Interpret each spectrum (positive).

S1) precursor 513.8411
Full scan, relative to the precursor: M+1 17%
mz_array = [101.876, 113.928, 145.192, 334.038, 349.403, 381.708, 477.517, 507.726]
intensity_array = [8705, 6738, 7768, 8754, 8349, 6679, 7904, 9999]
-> Reads as inorganic or metal-containing ion. Retention 983 s. Collision energy 25.

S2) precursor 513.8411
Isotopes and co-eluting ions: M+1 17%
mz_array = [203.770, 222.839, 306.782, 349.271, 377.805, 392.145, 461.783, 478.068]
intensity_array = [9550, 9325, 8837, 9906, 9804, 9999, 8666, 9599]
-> Reads as inorganic or metal-containing ion. Retention 941 s. Collision energy 25.

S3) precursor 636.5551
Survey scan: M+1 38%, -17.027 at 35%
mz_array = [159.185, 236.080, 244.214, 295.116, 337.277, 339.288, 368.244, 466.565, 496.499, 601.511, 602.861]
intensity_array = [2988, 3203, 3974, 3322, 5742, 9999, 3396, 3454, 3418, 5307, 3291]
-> Ion C39H74NO5+, likely [M+NH4]+ of C39H70O5; structure open. Retention 1251 s. Collision energy 25.

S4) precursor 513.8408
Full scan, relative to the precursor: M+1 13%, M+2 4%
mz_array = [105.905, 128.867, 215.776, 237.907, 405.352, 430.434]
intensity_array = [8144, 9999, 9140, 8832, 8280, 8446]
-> Reads as inorganic or metal-containing ion. Retention 1091 s. Collision energy 25.

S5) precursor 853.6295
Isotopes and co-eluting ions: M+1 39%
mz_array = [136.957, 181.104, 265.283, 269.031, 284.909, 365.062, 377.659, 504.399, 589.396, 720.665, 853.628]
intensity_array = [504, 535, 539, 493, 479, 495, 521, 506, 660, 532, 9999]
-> Ion formula probably C51H90KO7+. This ion alone may not settle the call. Retention 1414 s. Collision energy 25.

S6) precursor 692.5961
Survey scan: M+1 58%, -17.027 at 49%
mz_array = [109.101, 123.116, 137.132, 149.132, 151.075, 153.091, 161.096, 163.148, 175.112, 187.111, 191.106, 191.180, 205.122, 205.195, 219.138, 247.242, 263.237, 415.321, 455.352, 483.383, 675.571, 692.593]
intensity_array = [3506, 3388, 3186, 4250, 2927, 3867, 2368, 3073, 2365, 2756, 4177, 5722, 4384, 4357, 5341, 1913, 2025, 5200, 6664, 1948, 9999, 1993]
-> Ion C46H78NO3+, likely [M+NH4]+ of C46H74O3; structure open. Retention 1527 s. Collision energy 25.
Structure candidates for C46H74O3 [M+NH4]+, most likely first: CCCCCCCCC=CCCCCCCCC(=O)Oc1cc2c(c(C)c1C)OC(C)(CCC=C(C)CCC=C(C)CCC=C(C)C)CC2 (in silico) 17%; CCCCCCCCC=CCCCCCCCC(=O)Oc1cc(C)c2c(c1C)CCC(C)(CCC=C(C)CCC=C(C)CCC=C(C)C)O2 (in silico) 4%; other 79%

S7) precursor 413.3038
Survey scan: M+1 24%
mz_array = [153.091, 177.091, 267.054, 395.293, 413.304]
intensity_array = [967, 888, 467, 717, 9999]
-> Precursor loses H2O to 395.293. Ion formula probably C27H41O3+. Retention 1490 s. Collision energy 25.
Structure candidates for C27H40O3 [M+H]+, most likely first: Sargachromanol C, CC(C)=CCC(O)C(C)=CCCC(C)=CCCC1(C)CCc2cc(O)cc(C)c2O1 7%; CC(C)=CC(O)CC(C)=CCCC(C)=CCCC1(C)CCc2cc(O)cc(C)c2O1 6%; other 87%

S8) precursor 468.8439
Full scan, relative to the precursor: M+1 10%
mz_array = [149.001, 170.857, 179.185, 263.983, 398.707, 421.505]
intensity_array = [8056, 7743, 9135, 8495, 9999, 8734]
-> Reads as inorganic or metal-containing ion. Retention 918 s. Collision energy 25.

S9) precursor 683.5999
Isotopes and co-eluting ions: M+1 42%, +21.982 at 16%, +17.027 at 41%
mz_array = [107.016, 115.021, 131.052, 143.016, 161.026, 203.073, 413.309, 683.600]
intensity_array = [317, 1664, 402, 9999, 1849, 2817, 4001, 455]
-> [M+H]+ of C42H82O4S; a weak lead is octadecyl 3-(3-octadecoxy-3-oxopropyl)sulfanylpropanoate, CCCCCCCCCCCCCCCCCCOC(=O)CCSCCC(=O)OCCCCCCCCCCCCCCCCCC or something close to it. Retention 1573 s. Collision energy 25.
Structure candidates for C42H82O4S [M+H]+, most likely first: octadecyl 3-(3-octadecoxy-3-oxopropyl)sulfanylpropanoate, CCCCCCCCCCCCCCCCCCOC(=O)CCSCCC(=O)OCCCCCCCCCCCCCCCCCC 60%; other 40%

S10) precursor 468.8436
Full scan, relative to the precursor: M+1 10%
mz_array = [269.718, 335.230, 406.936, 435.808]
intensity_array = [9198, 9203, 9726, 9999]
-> Reads as inorganic or metal-containing ion. Retention 874 s. Collision energy 25.

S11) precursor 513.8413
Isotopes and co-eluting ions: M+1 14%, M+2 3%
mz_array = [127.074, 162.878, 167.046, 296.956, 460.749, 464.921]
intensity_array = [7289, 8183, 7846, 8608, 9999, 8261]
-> Reads as inorganic or metal-containing ion. Retention 1070 s. Collision energy 25.

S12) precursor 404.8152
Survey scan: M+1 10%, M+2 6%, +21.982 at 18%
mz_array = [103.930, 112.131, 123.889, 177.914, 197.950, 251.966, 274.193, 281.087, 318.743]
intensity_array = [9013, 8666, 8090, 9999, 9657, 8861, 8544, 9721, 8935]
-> Reads as inorganic or metal-containing ion. Retention 1896 s. Collision energy 25.

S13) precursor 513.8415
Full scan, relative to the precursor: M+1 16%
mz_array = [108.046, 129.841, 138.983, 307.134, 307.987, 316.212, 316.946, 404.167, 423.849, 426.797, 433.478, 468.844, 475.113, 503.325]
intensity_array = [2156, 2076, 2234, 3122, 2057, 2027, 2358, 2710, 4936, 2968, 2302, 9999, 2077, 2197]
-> Reads as inorganic or metal-containing ion. This scan alone may not settle the call. Retention 1895 s. Collision energy 25.

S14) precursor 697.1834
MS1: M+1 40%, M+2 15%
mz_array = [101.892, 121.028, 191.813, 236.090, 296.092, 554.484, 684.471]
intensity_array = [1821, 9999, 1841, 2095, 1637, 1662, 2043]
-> Candidate ion formulas, none certain: C31H34N2NaO15+ (52% of fragment height). Retention 751 s. Collision energy 25.

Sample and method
Source: Hevea brasiliensis
Mass spectrometer: Thermo LTQ XL
Study design: Latex lipidomes of six Hevea species and varieties were compared to find lipid differences that may underlie latex properties. H. brasiliensis was compared with related Hevea species, using three biological replicates per sample.
Material: latex
Strain: RRIM 600
Method: positive mode, reversed phase C18
Run details: sample source: Latex; chromatography: Reversed phase; CERI L-column3 C18 Metal-Free column (100 x 2mm, 2µm)
Project: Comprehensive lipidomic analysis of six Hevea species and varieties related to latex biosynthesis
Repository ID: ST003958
